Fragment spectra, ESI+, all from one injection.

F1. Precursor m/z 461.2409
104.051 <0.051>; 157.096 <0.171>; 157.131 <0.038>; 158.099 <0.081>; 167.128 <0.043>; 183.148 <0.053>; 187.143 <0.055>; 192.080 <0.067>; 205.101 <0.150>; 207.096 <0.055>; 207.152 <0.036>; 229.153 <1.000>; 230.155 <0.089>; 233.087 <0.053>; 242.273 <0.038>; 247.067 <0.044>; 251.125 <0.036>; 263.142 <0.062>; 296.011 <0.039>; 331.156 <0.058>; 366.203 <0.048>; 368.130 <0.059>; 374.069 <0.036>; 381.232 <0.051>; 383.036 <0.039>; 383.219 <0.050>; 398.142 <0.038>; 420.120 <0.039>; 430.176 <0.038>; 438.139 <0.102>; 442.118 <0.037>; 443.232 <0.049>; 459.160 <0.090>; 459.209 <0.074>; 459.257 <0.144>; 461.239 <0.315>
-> C20H37N4O6S+; most likely C20H36N4O6S as [M+H]+. No structure assigned. A better scan would help confirm this. Confidence 0.92. Retention time: 3.0 min.
Ranked candidates for C20H36N4O6S [M+H]+: 11% CCC(C)C(NC(=O)C1CCCN1C(=O)C(CCSC)NC(=O)C(N)C(C)O)C(=O)O (in silico); 5% CSCCC(NC(=O)C(N)C(C)O)C(=O)N1CCCC1C(=O)NC(CC(C)C)C(=O)O (in silico); 84% something else
Peaks: 104.051 C4H10NS+; 157.096 C7H13N2O2+; 167.128 C8H15N4+; 183.148 C10H19N2O+; 187.143 C9H19N2O2+; 205.101 C16H13+; 207.096 C7H15N2O5+; 229.153 C11H21N2O3+; 233.087 C7H13N4O5+; 381.232 C19H33N4O2S+; 383.219 C16H35N2O6S+; 443.232 C20H35N4O5S+; 461.239 C20H37N4O6S+ precursor

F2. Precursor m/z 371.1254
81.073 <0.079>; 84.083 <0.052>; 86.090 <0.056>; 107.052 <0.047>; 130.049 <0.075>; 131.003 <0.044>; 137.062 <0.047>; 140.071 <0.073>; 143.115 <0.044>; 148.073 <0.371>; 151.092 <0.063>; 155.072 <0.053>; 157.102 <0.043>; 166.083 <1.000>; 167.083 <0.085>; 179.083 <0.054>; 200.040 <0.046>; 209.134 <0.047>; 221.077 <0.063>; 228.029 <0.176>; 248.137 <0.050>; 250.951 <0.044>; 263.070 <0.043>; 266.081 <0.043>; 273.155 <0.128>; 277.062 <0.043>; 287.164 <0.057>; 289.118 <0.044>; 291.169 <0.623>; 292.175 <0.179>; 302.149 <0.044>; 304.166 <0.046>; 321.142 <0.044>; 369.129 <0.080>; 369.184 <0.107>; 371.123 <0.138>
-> Precursor loses SO3 to 291.169. Fragments with one fitting formula: 140.071 C7H10NO2+. Candidate ion formulas, none certain: C16H23N2O6S+ (score 0.10, explains 63%). Retention time: 2.9 min.

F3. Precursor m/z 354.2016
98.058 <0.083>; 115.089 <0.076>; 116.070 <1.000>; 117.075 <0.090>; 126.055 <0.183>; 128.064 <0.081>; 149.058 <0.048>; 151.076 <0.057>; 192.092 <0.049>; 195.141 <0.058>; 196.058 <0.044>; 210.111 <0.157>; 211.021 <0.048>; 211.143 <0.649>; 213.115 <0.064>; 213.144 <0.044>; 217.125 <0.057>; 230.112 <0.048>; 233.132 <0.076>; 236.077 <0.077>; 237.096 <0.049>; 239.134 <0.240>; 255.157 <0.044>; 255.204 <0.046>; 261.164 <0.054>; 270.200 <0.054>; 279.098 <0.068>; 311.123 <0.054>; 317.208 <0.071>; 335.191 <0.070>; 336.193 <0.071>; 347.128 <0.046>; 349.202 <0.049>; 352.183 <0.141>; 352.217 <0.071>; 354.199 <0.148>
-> Best ion formula, uncertain: C17H28N3O5+. Confidence 0.59. Retention time: 2.8 min.
Peaks: 98.058 C5H8NO+; 116.070 C5H10NO2+; 126.055 C6H8NO2+; 149.058 C9H9O2+; 196.058 C9H10NO4+; 210.111 C11H16NO3+; 211.143 C11H19N2O2+; 230.112 C9H16N3O4+; 255.157 C14H23O4+; 255.204 C14H27N2O2+; 354.199 C17H28N3O5+ precursor

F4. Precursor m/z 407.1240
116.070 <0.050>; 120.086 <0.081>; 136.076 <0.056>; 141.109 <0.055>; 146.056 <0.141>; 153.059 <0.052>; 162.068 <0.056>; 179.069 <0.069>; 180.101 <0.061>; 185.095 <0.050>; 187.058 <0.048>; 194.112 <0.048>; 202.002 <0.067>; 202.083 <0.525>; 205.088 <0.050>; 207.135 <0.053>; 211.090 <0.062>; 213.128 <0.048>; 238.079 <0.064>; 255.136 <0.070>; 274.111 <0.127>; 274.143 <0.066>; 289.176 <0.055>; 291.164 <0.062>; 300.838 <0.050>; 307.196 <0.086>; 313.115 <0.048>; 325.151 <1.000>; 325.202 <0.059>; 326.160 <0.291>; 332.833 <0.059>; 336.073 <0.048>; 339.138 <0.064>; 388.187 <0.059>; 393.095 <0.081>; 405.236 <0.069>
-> Fragments with one fitting formula: 136.076 C8H10NO+. Candidate ion formulas, none certain: C19H23N2O6S+ (score 0.08, explains 69%). Retention time: 3.1 min.

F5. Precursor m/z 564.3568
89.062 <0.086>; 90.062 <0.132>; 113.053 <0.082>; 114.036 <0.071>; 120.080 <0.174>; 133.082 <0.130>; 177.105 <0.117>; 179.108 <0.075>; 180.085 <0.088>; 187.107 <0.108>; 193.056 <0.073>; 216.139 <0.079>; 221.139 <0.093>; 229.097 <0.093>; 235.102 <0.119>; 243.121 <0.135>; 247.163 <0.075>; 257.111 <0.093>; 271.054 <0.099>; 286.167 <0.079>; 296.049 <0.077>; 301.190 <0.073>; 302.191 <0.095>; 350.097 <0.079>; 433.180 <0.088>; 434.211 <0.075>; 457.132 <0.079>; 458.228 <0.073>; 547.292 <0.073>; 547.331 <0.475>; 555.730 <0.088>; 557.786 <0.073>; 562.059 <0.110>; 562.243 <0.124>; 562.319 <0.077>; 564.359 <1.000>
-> Best ion formula, uncertain: C24H54NO13+. A better scan would help confirm this. Retention time: 2.8 min.

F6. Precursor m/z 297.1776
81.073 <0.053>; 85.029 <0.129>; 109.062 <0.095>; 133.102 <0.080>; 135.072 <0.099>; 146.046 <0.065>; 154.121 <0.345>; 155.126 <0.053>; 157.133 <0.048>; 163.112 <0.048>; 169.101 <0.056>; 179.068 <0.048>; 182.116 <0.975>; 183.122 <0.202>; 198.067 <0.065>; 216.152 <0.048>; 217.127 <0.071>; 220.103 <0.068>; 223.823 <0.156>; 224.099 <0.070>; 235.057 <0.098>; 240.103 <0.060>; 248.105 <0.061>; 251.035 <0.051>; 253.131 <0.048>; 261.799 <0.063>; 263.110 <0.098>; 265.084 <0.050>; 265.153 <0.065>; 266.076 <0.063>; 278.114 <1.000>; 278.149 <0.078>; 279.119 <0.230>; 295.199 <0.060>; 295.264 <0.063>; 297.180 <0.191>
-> Best ion formula, uncertain: C15H25N2O4+. A better scan would help confirm this. Retention time: 3.0 min.

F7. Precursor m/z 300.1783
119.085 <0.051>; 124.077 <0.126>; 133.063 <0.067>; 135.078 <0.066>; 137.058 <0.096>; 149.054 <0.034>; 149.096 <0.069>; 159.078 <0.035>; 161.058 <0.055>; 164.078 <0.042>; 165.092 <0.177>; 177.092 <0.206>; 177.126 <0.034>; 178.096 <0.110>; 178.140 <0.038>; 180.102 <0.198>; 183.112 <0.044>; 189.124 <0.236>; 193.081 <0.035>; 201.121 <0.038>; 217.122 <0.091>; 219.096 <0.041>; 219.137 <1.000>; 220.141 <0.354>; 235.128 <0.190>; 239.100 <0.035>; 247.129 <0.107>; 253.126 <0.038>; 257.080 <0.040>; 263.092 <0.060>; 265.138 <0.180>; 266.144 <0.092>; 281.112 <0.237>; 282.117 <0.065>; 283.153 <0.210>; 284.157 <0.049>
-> Ion formula C15H26NO5+; adduct and structure open. A better scan would help confirm this. Retention time: 3.2 min.

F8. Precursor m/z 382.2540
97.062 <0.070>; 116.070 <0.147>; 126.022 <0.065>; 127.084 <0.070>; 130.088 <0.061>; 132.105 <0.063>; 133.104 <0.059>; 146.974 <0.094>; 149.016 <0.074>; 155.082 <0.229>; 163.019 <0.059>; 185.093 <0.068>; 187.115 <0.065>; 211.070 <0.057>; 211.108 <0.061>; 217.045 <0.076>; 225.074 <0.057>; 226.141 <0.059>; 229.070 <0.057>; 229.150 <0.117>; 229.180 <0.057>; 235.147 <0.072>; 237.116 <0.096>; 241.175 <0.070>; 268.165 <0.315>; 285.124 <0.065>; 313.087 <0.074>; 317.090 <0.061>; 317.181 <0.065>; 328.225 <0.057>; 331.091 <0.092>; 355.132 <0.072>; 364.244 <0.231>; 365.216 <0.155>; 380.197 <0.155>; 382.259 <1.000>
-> Precursor loses H2O to 364.244. Fragments with one fitting formula: 116.070 C5H10NO2+. Retention time: 2.5 min.

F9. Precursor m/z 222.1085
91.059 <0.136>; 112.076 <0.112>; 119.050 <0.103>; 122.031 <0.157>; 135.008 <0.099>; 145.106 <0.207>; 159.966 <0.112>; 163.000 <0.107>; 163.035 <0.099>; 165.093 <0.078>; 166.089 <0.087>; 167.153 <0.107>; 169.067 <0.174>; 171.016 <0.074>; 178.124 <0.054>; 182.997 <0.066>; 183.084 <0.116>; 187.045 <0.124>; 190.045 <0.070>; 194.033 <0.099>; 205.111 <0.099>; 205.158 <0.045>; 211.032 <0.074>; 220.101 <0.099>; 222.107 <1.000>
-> Best ion formula, uncertain: C10H17NNaO3+. This ion alone may not settle the call. Retention time: 2.9 min.

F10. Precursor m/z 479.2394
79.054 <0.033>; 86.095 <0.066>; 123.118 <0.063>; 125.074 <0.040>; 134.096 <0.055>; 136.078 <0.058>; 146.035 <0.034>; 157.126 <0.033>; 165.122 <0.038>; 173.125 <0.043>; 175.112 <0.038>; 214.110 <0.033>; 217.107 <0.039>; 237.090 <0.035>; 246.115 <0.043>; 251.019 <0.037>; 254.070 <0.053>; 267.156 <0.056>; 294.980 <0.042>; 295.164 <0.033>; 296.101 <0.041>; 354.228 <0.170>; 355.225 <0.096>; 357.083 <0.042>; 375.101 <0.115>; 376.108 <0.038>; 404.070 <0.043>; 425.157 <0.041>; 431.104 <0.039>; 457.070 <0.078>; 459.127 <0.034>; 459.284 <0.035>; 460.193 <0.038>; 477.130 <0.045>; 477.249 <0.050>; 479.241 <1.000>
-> Fragments with one fitting formula: 134.096 C9H12N+, 86.095 C5H12N+, 79.054 C6H7+. Commonly read as 86.095 (leucine or isoleucine immonium), though other structures fit. Retention time: 3.1 min.

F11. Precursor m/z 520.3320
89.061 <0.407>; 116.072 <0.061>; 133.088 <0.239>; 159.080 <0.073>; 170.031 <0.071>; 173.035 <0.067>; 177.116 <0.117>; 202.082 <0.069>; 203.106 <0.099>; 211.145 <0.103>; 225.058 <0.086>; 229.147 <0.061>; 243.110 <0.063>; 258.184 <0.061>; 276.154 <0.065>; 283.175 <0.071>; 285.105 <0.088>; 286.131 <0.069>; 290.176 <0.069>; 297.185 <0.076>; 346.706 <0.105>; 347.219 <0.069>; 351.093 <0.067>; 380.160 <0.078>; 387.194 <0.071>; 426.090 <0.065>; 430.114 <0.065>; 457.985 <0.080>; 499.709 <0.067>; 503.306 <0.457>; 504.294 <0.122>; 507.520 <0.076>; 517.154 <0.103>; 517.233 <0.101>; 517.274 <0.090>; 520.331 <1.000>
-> Best ion formula, uncertain: C22H50NO12+. Retention time: 2.7 min.

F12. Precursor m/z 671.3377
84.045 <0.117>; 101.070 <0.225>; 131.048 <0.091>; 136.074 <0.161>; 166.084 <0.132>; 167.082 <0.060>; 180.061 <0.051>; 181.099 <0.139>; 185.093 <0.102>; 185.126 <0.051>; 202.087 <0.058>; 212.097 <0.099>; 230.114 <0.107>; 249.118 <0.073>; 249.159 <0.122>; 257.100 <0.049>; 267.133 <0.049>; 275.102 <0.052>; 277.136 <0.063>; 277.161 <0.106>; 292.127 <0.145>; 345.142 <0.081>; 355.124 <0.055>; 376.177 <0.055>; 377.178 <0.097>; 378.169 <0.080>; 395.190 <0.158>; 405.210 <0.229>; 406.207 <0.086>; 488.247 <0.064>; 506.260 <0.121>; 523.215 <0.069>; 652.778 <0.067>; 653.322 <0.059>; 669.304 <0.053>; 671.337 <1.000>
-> Best ion formula, uncertain: C33H47N6O9+. Confidence 0.59. Retention time: 2.8 min.
Ranked candidates for C33H46N6O9 [M+H]+: 7% CC(NC(=O)C(NC(=O)C(Cc1ccc(O)cc1)NC(=O)CNC(=O)C(NC(=O)C(N)Cc1ccc(O)cc1)C(C)C)C(C)C)C(=O)O; 3% CC(C)CC(N)C(=O)NC(C)C(=O)NCC(=O)NC(Cc1ccc(O)cc1)C(=O)NC(C(=O)NC(Cc1ccccc1)C(=O)O)C(C)O (in silico); 90% something else
Peaks: 84.045 C4H6NO+; 101.070 C4H9N2O+; 131.048 C9H7O+; 167.082 C8H11N2O2+; 180.061 C4H10N3O5+; 181.099 C14H13+; 202.087 C12H12NO2+; 249.118 C8H17N4O5+; 249.159 C14H21N2O2+; 292.127 C14H18N3O4+; 355.124 C14H19N4O7+; 376.177 C21H22N5O2+; 378.169 C23H24NO4+; 395.190 C18H27N4O6+; 488.247 C24H34N5O6+; 653.322 C33H45N6O8+; 671.337 C33H47N6O9+ precursor

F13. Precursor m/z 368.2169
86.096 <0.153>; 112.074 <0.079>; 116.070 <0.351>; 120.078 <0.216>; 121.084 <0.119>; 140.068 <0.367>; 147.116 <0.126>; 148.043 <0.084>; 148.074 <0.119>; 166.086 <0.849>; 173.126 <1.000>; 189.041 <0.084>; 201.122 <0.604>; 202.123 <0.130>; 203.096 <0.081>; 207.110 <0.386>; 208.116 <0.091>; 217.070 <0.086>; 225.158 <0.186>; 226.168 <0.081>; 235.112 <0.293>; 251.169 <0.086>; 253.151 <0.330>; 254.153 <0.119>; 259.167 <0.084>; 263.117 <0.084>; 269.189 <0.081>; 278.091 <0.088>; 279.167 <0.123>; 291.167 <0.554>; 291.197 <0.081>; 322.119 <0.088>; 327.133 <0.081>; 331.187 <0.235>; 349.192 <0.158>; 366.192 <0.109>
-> C18H30N3O5+; most likely C18H29N3O5 as [M+H]+. No structure assigned. Confidence 0.90. Retention time: 2.9 min.
Ranked candidates for C18H29N3O5 [M+H]+: 9% CCC(C)C(NC(=O)C1CCCN1C(C)=O)C(=O)N1CCCC1C(=O)O (in silico); 5% CC(=O)N1CCCC1C(=O)NC(CC(C)C)C(=O)N1CCCC1C(=O)O (in silico); 86% something else
Peaks: 86.096 C5H12N+; 112.074 C6H10NO+; 116.070 C5H10NO2+; 121.084 C5H13O3+; 147.116 C11H15+; 148.074 C9H10NO+; 166.086 C9H12NO2+; 173.126 C8H17N2O2+; 201.122 C9H17N2O3+; 207.110 C11H15N2O2+; 225.158 C12H21N2O2+; 235.112 C17H15O+; 259.167 C17H23O2+; 279.167 C15H23N2O3+; 291.167 C16H23N2O3+

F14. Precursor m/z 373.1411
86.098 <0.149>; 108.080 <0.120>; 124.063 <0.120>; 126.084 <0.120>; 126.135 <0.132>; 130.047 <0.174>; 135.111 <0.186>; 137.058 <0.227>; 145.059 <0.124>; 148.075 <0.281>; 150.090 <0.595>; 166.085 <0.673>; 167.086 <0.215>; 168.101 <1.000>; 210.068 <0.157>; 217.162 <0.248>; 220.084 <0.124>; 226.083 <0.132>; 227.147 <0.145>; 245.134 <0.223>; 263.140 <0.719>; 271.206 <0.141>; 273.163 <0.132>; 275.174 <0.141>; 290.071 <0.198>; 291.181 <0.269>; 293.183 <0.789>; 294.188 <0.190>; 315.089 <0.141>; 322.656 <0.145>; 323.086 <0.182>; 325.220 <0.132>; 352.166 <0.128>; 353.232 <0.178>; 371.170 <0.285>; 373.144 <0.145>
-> Precursor loses SO3 to 293.183. Fragments with one fitting formula: 145.059 C5H9N2O3+, 135.111 C5H15N2O2+, 108.080 C7H10N+. Candidate ion formulas, none certain: C16H25N2O6S+ (score 0.08, explains 68%). Retention time: 3.0 min.

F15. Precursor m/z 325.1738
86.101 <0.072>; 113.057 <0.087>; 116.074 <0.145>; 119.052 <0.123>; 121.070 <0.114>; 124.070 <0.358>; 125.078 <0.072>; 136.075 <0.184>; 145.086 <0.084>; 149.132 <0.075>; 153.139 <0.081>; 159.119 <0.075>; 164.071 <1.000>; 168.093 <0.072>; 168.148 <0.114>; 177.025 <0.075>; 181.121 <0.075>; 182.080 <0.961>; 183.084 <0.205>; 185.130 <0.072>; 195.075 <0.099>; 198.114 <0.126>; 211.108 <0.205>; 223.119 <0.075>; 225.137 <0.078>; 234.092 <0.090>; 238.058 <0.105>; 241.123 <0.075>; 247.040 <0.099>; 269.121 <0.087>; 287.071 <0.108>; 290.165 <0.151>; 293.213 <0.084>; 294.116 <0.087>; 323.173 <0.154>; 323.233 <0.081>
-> Best ion formula, uncertain: C16H25N2O5+. A better scan would help confirm this. Confidence 0.69. Retention time: 2.7 min.
Peaks: 136.075 C8H10NO+; 145.086 C7H13O3+; 149.132 C11H17+; 164.071 C9H10NO2+; 181.121 C11H17O2+; 182.080 C9H12NO3+; 185.130 C14H17+; 195.075 C9H11N2O3+; 225.137 C15H17N2+

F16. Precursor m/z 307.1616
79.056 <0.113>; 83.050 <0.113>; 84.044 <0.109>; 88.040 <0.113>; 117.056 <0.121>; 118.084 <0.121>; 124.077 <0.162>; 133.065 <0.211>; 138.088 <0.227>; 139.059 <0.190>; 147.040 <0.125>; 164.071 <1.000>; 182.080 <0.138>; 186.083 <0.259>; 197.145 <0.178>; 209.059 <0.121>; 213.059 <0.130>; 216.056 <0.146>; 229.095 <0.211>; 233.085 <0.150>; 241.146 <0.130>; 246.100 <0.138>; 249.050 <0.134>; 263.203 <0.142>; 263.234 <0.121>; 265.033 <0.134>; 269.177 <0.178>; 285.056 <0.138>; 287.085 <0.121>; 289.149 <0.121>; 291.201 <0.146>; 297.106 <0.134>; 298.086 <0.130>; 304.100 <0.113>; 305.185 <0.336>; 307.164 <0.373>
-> Best ion formula, uncertain: C16H23N2O4+. A better scan would help confirm this. Retention time: 3.0 min.

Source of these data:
Source: Mus musculus
Acquired on: maXis
Preparation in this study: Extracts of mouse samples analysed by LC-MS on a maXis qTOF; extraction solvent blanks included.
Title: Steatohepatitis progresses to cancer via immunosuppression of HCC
Keywords: HCC, NAFLD, NASH
Accession: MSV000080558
